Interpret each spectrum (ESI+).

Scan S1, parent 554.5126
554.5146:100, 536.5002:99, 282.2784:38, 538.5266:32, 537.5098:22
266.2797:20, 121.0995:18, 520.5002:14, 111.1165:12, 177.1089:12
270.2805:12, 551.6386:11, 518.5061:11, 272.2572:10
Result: Probably Cer 34:1;O3, C34H67NO4, as [M+H]+. (p = 0.75). tR 9.3 min.
Fragment ions: 554.5146 = C34H68NO4+ (precursor); 536.5002 = C34H66NO3+; 282.2784 = C18H36NO+; 272.2572 = C16H34NO2+; 121.0995 = C9H13+; 111.1165 = C8H15+

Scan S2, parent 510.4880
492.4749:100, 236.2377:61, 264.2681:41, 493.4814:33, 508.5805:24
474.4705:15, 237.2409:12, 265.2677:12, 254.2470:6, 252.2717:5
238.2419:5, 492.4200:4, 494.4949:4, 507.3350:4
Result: C32H64NO3+; most likely C32H63NO3 as [M+H]+. No structure assigned. Likely class: Sphingolipids. A better scan would help confirm this. (p = 0.92). tR 9.3 min.
Fragment ions: 492.4749 = C32H62NO2+; 264.2681 = C18H34N+; 254.2470 = C16H32NO+; 236.2377 = C16H30N+

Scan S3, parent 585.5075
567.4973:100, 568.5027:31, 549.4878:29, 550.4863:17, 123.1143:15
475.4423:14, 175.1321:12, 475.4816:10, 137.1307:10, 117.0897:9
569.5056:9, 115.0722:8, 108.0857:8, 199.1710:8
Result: Tentative composition C35H69O6+. (p = 0.87). tR 9.3 min.
Fragment ions: 567.4973 = C35H67O5+; 549.4878 = C35H65O4+; 475.4816 = C33H63O+; 175.1321 = C9H19O3+; 137.1307 = C10H17+; 117.0897 = C6H13O2+

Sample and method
Organism: Homo sapiens
Instrument: maXis impact HD
Material: stool (fecal swab)
Method: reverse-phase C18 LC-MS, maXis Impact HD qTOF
Extract: 90% ethanol-water
Title: American Gut Phase 1 - Metabolomics
MassIVE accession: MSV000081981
